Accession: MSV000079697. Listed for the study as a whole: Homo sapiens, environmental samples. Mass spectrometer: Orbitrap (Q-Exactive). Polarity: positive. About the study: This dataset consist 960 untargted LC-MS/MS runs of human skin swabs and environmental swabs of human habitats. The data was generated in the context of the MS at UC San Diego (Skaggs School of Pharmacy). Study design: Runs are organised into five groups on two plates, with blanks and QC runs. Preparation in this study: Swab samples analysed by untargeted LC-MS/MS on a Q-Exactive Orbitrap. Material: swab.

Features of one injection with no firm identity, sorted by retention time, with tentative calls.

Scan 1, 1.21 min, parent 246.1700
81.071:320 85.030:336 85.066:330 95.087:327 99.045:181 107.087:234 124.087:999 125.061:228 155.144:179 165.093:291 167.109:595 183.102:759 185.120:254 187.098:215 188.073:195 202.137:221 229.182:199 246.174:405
Ion formula C12H24NO4+; adduct and structure open. A better scan would help confirm this.

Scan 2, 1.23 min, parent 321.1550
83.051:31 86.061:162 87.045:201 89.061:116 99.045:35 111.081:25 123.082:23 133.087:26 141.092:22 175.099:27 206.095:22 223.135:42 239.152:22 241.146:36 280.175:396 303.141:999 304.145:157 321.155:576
Fragments with one fitting formula: 87.045 C4H7O2+, 86.061 C4H8NO+. No confident formula. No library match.

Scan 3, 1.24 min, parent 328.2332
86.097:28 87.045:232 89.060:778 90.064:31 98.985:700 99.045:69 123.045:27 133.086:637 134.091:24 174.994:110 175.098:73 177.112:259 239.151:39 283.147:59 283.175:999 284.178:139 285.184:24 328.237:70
Tentative composition C14H34NO7+.
Chance of each structure for C14H30O7 [M+NH4]+: CCOCCOCCOCCOCCOCCOCCO 0.51; something else 0.49
Peaks: 87.045 C4H7O2+; 89.060 C4H9O2+; 133.086 C6H13O3+; 177.112 C8H17O4+; 283.175 C12H27O7+ (loss of C2H7N); 328.237 C14H34NO7+ precursor

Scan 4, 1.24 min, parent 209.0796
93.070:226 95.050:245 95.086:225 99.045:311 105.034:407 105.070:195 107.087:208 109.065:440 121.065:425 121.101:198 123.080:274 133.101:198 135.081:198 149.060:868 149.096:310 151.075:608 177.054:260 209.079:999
Precursor loses CH4O to 177.054, C2H4O2 to 149.060. Fragments with one fitting formula: 133.101 C10H13+, 121.101 C9H13+, 121.065 C8H9O+, 109.065 C7H9O+, 105.070 C8H9+, 99.045 C5H7O2+, 95.086 C7H11+, 93.070 C7H9+. No confident formula. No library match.

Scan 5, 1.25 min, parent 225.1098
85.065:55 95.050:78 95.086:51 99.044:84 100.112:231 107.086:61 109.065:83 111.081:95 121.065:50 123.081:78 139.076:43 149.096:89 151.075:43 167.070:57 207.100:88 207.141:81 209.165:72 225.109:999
Tentative composition C10H18NaO4+.
Peaks: 85.065 C5H9O+; 95.050 C6H7O+; 95.086 C7H11+; 99.044 C5H7O2+; 107.086 C8H11+; 109.065 C7H9O+; 111.081 C7H11O+; 121.065 C8H9O+; 139.076 C8H11O2+ (loss of C2H7NaO2); 149.096 C10H13O+ (loss of H5NaO3); 151.075 C9H11O2+ (loss of CH7NaO2); 207.100 C10H16NaO3+ (loss of H2O); 225.109 C10H18NaO4+ precursor

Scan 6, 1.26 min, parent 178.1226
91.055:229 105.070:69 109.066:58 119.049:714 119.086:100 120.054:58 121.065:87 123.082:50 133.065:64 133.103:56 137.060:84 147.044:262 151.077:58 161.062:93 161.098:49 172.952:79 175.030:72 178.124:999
Ion formula C11H16NO+; adduct and structure open. A better scan would help confirm this.
Peaks: 91.055 C7H7+ (loss of C4H9NO); 105.070 C8H9+ (loss of C3H7NO); 119.049 C8H7O+ (loss of C3H9N); 119.086 C9H11+ (loss of C2H5NO); 121.065 C8H9O+ (loss of C3H7N); 133.065 C9H9O+ (loss of C2H7N); 178.124 C11H16NO+ precursor

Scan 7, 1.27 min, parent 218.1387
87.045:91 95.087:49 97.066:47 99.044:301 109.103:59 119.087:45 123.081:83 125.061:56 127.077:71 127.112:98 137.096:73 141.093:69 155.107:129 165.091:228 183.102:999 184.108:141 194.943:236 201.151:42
Likely formula C10H16O4 ([M+NH4]+, ion C10H20NO4+). A better scan would help confirm this.
Peaks: 99.044 C5H7O2+; 127.112 C8H15O+ (loss of C2H5NO3); 137.096 C9H13O+ (loss of CH7NO3); 155.107 C9H15O2+ (loss of CH5NO2); 165.091 C10H13O2+ (loss of 2 H2O + NH3); 183.102 C10H15O3+ (loss of H2O + NH3)

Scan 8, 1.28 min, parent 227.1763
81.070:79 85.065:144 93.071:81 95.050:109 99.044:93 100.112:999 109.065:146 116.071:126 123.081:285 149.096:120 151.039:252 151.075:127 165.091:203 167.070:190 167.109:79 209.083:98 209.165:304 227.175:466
Likely formula C12H22N2O2 ([M+H]+, ion C12H23N2O2+).
Chance of each structure for C12H22N2O2 [M+H]+: 1,8-diazacyclotetradecane-2,7-dione, O=C1CCCCC(=O)NCCCCCCN1 0.36; something else 0.64
Peaks: 81.070 C6H9+; 85.065 C5H9O+; 95.050 C6H7O+; 99.044 C5H7O2+; 100.112 C6H14N+; 109.065 C7H9O+; 116.071 C5H10NO2+; 149.096 C10H13O+ (loss of C2H10N2O); 209.165 C12H21N2O+ (loss of H2O); 227.175 C12H23N2O2+ precursor

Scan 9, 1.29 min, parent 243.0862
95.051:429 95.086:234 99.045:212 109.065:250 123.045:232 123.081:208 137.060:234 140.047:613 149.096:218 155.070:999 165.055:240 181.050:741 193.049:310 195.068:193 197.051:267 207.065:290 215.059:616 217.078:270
[M+H]+ of C11H14O6; best candidate, uncertain: 2,3-dihydroxy-1-(4-hydroxy-3,5-dimethoxyphenyl)propan-1-one, COc1cc(C(=O)C(O)CO)cc(OC)c1O.

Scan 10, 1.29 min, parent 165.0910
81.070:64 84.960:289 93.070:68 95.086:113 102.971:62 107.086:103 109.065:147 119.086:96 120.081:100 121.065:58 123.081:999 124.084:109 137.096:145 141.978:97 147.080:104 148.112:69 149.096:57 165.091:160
Precursor loses H2O to 147.080, CO to 137.096. Candidate ion formulas, none certain: C10H13O2+ 0.81. Under C10H13O2+: main product ions: 147.080 C10H11O+, 137.096 C9H13O+, 121.065 C8H9O+, 119.086 C9H11+, 109.065 C7H9O+, 107.086 C8H11+, 95.086 C7H11+, 93.070 C7H9+, 81.070 C6H9+. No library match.

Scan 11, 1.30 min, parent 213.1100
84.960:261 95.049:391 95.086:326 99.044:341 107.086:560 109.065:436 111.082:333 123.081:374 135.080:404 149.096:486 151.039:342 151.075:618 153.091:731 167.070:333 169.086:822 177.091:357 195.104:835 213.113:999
No confident formula. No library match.

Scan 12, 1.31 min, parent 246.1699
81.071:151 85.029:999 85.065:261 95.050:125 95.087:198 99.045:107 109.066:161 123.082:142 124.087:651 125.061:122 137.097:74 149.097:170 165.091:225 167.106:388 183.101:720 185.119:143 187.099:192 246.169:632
Tentative composition C12H24NO4+.
Peaks: 85.029 C4H5O2+; 85.065 C5H9O+; 99.045 C5H7O2+; 137.097 C9H13O+; 165.091 C10H13O2+ (loss of C2H11NO2); 167.106 C10H15O2+ (loss of C2H9NO2); 183.101 C10H15O3+ (loss of C2H9NO); 246.169 C12H24NO4+ precursor

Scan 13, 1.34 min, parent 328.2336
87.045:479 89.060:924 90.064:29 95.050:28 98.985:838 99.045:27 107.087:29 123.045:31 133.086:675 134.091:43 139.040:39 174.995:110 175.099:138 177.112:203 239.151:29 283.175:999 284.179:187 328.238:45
Tentative composition C14H34NO7+.
Chance of each structure for C14H30O7 [M+NH4]+: CCOCCOCCOCCOCCOCCOCCO 0.51; something else 0.49
Peaks: 87.045 C4H7O2+; 89.060 C4H9O2+; 133.086 C6H13O3+; 177.112 C8H17O4+; 283.175 C12H27O7+ (loss of C2H7N)

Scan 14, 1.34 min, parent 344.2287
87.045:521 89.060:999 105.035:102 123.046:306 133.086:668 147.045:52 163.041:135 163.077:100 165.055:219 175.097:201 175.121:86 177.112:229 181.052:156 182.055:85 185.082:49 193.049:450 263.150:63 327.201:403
[M+NH4]+ of C14H30O8; best candidate, uncertain: heptaethylene glycol, OCCOCCOCCOCCOCCOCCOCCO.
Chance of each structure for C14H30O8 [M+NH4]+: heptaethylene glycol, OCCOCCOCCOCCOCCOCCOCCO 0.58; something else 0.42
Peaks: 87.045 C4H7O2+; 89.060 C4H9O2+; 133.086 C6H13O3+; 147.045 C9H7O2+; 165.055 C9H9O3+; 175.097 C8H15O4+; 177.112 C8H17O4+; 185.082 C9H13O4+; 263.150 C12H23O6+ (loss of C2H11NO2); 327.201 C14H31O8+ (loss of NH3)

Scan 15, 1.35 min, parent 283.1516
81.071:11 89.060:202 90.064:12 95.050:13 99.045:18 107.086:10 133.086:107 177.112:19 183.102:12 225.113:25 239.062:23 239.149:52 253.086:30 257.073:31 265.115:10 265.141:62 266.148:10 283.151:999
Tentative composition C13H24NaO5+. A better scan would help confirm this.
Peaks: 89.060 C4H9O2+; 107.086 C8H11+; 133.086 C6H13O3+; 177.112 C8H17O4+; 183.102 C10H15O3+; 265.141 C13H22NaO4+ (loss of H2O); 283.151 C13H24NaO5+ precursor

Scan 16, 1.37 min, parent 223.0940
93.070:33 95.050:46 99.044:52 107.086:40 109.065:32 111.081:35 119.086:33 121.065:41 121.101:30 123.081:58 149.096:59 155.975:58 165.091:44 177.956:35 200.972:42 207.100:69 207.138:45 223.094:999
Tentative composition C10H16NaO4+.

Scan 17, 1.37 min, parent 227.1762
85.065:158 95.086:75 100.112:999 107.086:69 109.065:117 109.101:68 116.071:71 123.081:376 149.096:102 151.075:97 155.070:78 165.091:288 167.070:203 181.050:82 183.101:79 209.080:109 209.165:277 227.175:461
Likely formula C12H22N2O2 ([M+H]+, ion C12H23N2O2+).
Chance of each structure for C12H22N2O2 [M+H]+: 1,8-diazacyclotetradecane-2,7-dione, O=C1CCCCC(=O)NCCCCCCN1 0.36; something else 0.64
Peaks: 85.065 C5H9O+; 95.086 C7H11+; 100.112 C6H14N+; 107.086 C8H11+; 109.065 C7H9O+; 109.101 C8H13+; 116.071 C5H10NO2+; 149.096 C10H13O+ (loss of C2H10N2O); 209.165 C12H21N2O+ (loss of H2O); 227.175 C12H23N2O2+ precursor

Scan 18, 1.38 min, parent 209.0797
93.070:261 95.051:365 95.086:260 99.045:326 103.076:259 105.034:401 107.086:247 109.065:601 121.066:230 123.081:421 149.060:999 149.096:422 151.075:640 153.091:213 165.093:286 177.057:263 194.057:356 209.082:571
Tentative composition C11H13O4+. A better scan would help confirm this.
Peaks: 93.070 C7H9+; 95.086 C7H11+; 99.045 C5H7O2+; 105.034 C7H5O+; 107.086 C8H11+; 109.065 C7H9O+; 149.060 C9H9O2+ (loss of C2H4O2); 151.075 C9H11O2+ (loss of C2H2O2); 153.091 C9H13O2+ (loss of C2O2); 194.057 C10H10O4+•; 209.082 C11H13O4+ precursor

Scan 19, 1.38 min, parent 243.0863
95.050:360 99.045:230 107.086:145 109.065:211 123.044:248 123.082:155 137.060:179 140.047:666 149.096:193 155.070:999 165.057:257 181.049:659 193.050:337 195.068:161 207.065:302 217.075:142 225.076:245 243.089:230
[M+H]+ of C11H14O6; best candidate, uncertain: 2,3-dihydroxy-1-(4-hydroxy-3,5-dimethoxyphenyl)propan-1-one, COc1cc(C(=O)C(O)CO)cc(OC)c1O.
Chance of each structure for C11H14O6 [M+H]+: 2,3-dihydroxy-1-(4-hydroxy-3,5-dimethoxyphenyl)propan-1-one, COc1cc(C(=O)C(O)CO)cc(OC)c1O 0.59; methyl 2-hydroxy-2-(4-hydroxy-3,5-dimethoxyphenyl)acetate, COC(=O)C(O)c1cc(OC)c(O)c(OC)c1 0.03; something else 0.38
Peaks: 95.050 C6H7O+; 99.045 C5H7O2+; 107.086 C8H11+; 109.065 C7H9O+; 123.044 C7H7O2+; 137.060 C8H9O2+; 140.047 C7H8O3+•; 155.070 C8H11O3+ (loss of C3H4O3); 181.049 C9H9O4+ (loss of C2H6O2); 193.050 C10H9O4+ (loss of CH6O2); 207.065 C11H11O4+ (loss of 2 H2O); 225.076 C11H13O5+ (loss of H2O); 243.089 C11H15O6+ precursor

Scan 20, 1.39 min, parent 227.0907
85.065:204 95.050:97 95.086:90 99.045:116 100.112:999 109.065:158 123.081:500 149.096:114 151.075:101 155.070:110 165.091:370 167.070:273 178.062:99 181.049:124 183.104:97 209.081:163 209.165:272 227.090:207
Tentative composition C11H15O5+. A better scan would help confirm this.
Peaks: 85.065 C5H9O+; 95.050 C6H7O+; 95.086 C7H11+; 99.045 C5H7O2+; 109.065 C7H9O+; 149.096 C10H13O+ (loss of CH2O4); 151.075 C9H11O2+ (loss of C2H4O3); 155.070 C8H11O3+ (loss of C3H4O2); 165.091 C10H13O2+ (loss of CH2O3); 167.070 C9H11O3+ (loss of C2H4O2); 181.049 C9H9O4+ (loss of C2H6O); 209.081 C11H13O4+ (loss of H2O); 227.090 C11H15O5+ precursor

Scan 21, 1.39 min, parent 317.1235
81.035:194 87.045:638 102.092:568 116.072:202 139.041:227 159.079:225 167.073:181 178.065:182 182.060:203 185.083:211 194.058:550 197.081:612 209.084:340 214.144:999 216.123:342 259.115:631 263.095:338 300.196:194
Tentative composition C14H21O8+. Much of the strong signal is not assigned to this ion.

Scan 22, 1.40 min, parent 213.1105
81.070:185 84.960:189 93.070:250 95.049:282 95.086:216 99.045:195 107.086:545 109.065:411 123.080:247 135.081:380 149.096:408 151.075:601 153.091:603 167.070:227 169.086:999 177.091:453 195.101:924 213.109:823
Tentative composition C9H18NaO4+. The call may need more than this one scan.

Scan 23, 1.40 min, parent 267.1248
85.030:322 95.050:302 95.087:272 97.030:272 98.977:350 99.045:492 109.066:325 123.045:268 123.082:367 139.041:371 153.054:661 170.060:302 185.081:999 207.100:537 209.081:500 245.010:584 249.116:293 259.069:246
Fragments with one fitting formula: 99.045 C5H7O2+. No confident formula. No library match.

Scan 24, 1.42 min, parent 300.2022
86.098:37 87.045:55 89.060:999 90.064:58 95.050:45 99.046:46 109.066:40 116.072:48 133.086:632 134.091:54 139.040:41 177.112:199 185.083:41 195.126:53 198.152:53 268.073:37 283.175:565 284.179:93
[M+NH4]+ of C12H26O7; best candidate, uncertain: Hexaethylene glycol, OCCOCCOCCOCCOCCOCCO. A better scan would help confirm this.
Chance of each structure for C12H26O7 [M+NH4]+: Hexaethylene glycol, OCCOCCOCCOCCOCCOCCO 0.57; something else 0.43
Peaks: 89.060 C4H9O2+; 133.086 C6H13O3+; 283.175 C12H27O7+ (loss of NH3)

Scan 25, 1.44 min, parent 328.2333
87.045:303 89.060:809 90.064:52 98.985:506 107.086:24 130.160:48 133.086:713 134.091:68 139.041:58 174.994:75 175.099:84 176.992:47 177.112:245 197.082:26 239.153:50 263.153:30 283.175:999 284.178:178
Tentative composition C14H34NO7+.
Chance of each structure for C14H30O7 [M+NH4]+: CCOCCOCCOCCOCCOCCOCCO 0.51; something else 0.49
Peaks: 87.045 C4H7O2+; 89.060 C4H9O2+; 133.086 C6H13O3+; 177.112 C8H17O4+; 283.175 C12H27O7+ (loss of C2H7N)
